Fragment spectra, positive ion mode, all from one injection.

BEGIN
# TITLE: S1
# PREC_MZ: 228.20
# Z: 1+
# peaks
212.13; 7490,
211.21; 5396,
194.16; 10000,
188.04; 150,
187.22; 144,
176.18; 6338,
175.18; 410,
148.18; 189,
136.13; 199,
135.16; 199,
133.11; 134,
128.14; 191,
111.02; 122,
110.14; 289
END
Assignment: Ion formula probably C13H26NO2+. This scan alone may not settle the call. RT = 2130 s Energy setting: 35.

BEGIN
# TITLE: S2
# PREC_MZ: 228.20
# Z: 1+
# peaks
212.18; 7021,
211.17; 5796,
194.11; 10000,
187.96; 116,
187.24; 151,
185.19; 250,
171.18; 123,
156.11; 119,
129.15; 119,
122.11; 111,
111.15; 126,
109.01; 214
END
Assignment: Ion formula C13H26NO2+; adduct and structure open. This scan alone may not settle the call. RT = 2132 s Energy setting: 35.

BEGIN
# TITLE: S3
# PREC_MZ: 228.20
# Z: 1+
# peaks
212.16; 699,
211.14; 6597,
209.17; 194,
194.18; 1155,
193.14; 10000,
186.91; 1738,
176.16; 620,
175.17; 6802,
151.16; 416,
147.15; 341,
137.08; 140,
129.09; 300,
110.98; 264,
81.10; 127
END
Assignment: Ion formula probably C13H26NO2+. This scan alone may not settle the call. RT = 2133 s Energy setting: 35.

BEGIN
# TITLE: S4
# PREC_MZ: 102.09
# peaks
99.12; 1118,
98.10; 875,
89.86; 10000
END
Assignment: Ion formula probably C5H12NO+. This scan alone may not settle the call. RT = 2133 s Energy setting: 35.

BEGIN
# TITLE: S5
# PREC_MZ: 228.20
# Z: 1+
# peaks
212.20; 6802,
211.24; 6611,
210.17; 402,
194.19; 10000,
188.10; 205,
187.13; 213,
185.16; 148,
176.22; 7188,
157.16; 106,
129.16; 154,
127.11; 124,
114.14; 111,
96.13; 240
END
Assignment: Ion formula probably C13H26NO2+. This scan alone may not settle the call. RT = 2134 s Energy setting: 35.

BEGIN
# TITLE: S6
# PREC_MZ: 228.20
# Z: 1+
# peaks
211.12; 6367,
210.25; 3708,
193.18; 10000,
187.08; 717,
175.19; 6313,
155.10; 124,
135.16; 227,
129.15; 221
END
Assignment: Ion formula probably C13H26NO2+. RT = 2135 s Energy setting: 35.

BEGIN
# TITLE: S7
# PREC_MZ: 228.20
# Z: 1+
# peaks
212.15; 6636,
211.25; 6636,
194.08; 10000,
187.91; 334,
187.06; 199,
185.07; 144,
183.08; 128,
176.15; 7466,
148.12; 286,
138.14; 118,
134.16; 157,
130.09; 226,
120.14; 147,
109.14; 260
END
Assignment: Ion formula probably C13H26NO2+. This scan alone may not settle the call. RT = 2137 s Energy setting: 35.

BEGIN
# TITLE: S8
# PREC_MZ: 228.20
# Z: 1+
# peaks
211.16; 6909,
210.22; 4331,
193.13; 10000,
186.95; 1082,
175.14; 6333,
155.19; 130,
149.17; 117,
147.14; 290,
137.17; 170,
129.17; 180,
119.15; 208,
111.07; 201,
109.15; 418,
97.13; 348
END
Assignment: Ion formula C13H26NO2+; adduct and structure open. This scan alone may not settle the call. RT = 2140 s Energy setting: 35.

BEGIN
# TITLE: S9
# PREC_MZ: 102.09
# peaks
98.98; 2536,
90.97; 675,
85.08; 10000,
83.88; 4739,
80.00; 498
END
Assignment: Ion formula probably C5H12NO+. This scan alone may not settle the call. RT = 2140 s Energy setting: 35.

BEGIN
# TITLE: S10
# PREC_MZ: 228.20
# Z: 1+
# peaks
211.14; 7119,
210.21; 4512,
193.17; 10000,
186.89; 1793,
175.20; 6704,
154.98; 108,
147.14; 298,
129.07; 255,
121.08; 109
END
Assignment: Ion formula probably C13H26NO2+. This scan alone may not settle the call. RT = 2142 s Energy setting: 35.

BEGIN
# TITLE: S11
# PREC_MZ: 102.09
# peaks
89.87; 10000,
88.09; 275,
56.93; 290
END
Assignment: Ion formula probably C5H12NO+. This scan alone may not settle the call. RT = 2143 s Energy setting: 35.

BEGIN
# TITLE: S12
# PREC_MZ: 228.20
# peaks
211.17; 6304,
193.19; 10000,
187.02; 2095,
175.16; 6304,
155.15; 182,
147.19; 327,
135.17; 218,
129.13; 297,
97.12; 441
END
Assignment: Ion formula probably C13H26NO2+. RT = 2145 s Energy setting: 35.

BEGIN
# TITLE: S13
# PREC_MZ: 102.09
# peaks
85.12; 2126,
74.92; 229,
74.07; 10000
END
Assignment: Ion formula probably C5H12NO+. This scan alone may not settle the call. RT = 2147 s Energy setting: 35.

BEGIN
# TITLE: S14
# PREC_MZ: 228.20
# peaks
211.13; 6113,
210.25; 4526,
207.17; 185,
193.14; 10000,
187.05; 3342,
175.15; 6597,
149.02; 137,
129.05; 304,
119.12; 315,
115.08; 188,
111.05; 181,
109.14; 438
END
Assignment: Ion formula probably C13H26NO2+. This scan alone may not settle the call. RT = 2148 s Energy setting: 35.

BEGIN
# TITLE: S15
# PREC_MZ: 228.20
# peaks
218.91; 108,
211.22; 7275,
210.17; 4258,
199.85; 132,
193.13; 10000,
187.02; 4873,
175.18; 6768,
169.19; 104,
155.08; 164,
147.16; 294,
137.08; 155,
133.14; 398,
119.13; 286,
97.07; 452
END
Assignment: Ion formula probably C13H26NO2+. This scan alone may not settle the call. RT = 2150 s Energy setting: 35.

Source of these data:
Listed for the study as a whole: Physcomitrium patens, blank sample
Instrument: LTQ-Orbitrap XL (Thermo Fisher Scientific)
Run details: tissue: gametophore; organism: Physcomitrium patens; strain: Gransden
Study: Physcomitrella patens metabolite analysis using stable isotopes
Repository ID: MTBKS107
